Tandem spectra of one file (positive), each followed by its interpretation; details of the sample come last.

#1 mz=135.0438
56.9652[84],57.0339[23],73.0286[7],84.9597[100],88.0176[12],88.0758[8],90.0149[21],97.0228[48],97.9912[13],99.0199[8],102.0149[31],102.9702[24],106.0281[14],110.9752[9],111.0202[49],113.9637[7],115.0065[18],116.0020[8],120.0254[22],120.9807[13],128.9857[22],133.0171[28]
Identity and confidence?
Tentative composition C8H7O2+. This scan alone may not settle the call. Some main peaks are unassigned, so the spectrum may be mixed. Elutes at 45 s.

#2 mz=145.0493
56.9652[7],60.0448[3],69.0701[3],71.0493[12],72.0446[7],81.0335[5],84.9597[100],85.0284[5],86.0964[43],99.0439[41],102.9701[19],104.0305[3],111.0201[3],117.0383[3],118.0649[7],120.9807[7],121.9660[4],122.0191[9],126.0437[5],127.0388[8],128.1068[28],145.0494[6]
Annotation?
Precursor loses CH2O2 to 99.0439, C2H2O3 to 71.0493. Fragments with one fitting formula: 127.0388 C6H7O3+, 99.0439 C5H7O2+, 81.0335 C5H5O+, 72.0446 C3H6NO+, 71.0493 C4H7O+. Elutes at 45 s.

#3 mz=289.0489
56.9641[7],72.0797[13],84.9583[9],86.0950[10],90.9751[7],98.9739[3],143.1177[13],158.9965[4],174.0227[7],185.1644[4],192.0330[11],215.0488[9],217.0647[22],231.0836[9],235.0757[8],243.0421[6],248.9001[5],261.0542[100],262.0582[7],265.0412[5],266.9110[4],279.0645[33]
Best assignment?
Precursor loses CO to 261.0542. Elutes at 45 s.

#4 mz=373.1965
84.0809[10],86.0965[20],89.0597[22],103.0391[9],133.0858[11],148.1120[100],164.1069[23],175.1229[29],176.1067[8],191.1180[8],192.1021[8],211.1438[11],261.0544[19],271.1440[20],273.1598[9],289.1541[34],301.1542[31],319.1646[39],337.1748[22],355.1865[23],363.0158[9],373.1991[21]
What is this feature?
Tentative composition C17H29N2O7+. This scan alone may not settle the call. Elutes at 46 s.
Peak formulas, by exact mass: 373.1991 = C17H29N2O7+ (precursor); 355.1865 = C17H27N2O6+; 337.1748 = C17H25N2O5+; 319.1646 = C17H23N2O4+; 301.1542 = C17H21N2O3+; 289.1541 = C16H21N2O3+; 273.1598 = C16H21N2O2+; 271.1440 = C16H19N2O2+; 211.1438 = C11H19N2O2+; 192.1021 = C11H14NO2+; 191.1180 = C11H15N2O+; 176.1067 = C11H14NO+; 175.1229 = C11H15N2+; 164.1069 = C10H14NO+; 148.1120 = C10H14N+; 103.0391 = C4H7O3+; 89.0597 = C4H9O2+; 86.0965 = C5H12N+; 84.0809 = C5H10N+

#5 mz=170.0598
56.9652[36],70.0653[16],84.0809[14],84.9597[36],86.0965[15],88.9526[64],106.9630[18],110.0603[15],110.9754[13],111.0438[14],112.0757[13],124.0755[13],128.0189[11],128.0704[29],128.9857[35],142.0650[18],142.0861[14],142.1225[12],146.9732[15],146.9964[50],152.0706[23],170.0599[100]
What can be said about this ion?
Tentative composition C11H8NO+. This scan alone may not settle the call. Some main peaks are unassigned, so the spectrum may be mixed. Elutes at 47 s.

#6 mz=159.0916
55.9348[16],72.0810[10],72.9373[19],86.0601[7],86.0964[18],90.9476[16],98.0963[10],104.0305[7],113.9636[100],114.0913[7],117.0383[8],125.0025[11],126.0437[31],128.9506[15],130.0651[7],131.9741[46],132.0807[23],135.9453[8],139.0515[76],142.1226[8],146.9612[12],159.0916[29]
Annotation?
Composition C10H11N2+; not identified further. This scan alone may not settle the call. Some main peaks are unassigned, so the spectrum may be mixed. Elutes at 48 s.

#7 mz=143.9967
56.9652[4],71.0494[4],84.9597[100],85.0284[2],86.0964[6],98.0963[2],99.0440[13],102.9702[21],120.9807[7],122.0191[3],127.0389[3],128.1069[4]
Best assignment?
Reads as inorganic or metal-containing ion. This scan alone may not settle the call. Elutes at 48 s.

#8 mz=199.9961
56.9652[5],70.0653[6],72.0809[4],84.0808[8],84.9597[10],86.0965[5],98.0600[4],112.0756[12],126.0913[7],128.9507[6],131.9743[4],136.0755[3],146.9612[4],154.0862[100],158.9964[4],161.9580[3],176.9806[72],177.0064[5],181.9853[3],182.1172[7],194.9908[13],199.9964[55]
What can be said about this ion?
Likely iron adduct ion: FeC2H9N4O2Na+. Elutes at 49 s.

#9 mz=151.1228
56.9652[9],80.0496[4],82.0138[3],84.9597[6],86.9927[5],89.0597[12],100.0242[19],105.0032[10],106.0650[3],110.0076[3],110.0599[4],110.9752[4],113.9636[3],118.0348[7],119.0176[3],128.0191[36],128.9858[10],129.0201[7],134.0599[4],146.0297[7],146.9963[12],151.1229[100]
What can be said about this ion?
Tentative composition C9H15N2+. The call may need more than this one scan. Elutes at 49 s.

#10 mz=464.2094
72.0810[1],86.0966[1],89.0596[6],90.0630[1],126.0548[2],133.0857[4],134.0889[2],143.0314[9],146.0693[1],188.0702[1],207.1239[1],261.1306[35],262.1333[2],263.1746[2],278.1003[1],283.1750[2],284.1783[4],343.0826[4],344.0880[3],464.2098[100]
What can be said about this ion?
Precursor loses C8H13NO5 to 261.1306. Fragments with one fitting formula: 89.0596 C4H9O2+. Elutes at 50 s.

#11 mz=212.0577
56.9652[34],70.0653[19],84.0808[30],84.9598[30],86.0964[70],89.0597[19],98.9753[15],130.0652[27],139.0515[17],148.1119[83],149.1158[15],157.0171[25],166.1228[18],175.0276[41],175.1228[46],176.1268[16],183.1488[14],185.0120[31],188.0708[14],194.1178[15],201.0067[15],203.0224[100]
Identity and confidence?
Fragments with one fitting formula: 130.0652 C9H8N+, 89.0597 C4H9O2+, 86.0964 C5H12N+, 84.0808 C5H10N+, 70.0653 C4H8N+. Elutes at 50 s.

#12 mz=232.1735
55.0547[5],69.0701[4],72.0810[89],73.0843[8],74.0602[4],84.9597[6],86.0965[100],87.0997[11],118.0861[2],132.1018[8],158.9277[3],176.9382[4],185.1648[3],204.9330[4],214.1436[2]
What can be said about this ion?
Tentatively ValylIsoleucine, CCC(C)C(NC(=O)C(N)C(C)C)C(=O)O or a related isomer (C11H22N2O3, [M+H]+). Likely class: Carboxylic acids and derivatives. What was isolated is the M+1 isotope of that ion. Elutes at 51 s.

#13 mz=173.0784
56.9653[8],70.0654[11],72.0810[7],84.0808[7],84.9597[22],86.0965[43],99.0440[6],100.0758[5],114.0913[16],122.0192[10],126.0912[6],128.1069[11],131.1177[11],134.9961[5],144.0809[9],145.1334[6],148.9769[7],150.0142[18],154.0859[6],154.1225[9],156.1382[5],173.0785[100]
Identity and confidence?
Fragments with one fitting formula: 100.0758 C5H10NO+, 99.0440 C5H7O2+, 70.0654 C4H8N+. Elutes at 51 s.

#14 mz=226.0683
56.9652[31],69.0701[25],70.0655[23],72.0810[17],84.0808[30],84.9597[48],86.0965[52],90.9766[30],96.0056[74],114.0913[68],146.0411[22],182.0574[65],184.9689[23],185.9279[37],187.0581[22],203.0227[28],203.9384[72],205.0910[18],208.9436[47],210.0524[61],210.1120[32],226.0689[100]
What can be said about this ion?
Composition C8H13NNaO5+; not identified further. This ion alone may not settle the call. Some main peaks are unassigned, so the spectrum may be mixed. Elutes at 51 s.

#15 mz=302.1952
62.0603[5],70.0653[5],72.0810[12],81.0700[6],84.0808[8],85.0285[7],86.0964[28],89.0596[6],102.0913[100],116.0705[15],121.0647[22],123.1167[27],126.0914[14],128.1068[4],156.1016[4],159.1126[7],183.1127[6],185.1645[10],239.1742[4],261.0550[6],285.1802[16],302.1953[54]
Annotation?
Tentative composition C15H28NO5+. Elutes at 52 s.
Structure candidates for C15H27NO5 [M+H]+, most likely first: CC1(C)CC(OC(=O)CCC(=O)O)CC(C)(C)N1CCO 0.21; other 0.79
Peak formulas, by exact mass: 302.1953 = C15H28NO5+ (precursor); 128.1068 = C7H14NO+; 126.0914 = C7H12NO+; 123.1167 = C9H15+; 121.0647 = C8H9O+; 116.0705 = C5H10NO2+; 102.0913 = C5H12NO+; 89.0596 = C4H9O2+; 86.0964 = C5H12N+; 85.0285 = C4H5O2+; 84.0808 = C5H10N+; 81.0700 = C6H9+; 72.0810 = C4H10N+; 70.0653 = C4H8N+; 62.0603 = C2H8NO+

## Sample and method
Sample origin: Homo sapiens
Instrument: Q Exactive
Study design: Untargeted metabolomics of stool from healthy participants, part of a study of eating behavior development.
Extract: ethanol-water (9:1)
Method: C18 RP-UHPLC, Q Exactive, positive mode
Clinical group: healthy
Material: stool
Title: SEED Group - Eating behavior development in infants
Tags: Metabolomics
Repository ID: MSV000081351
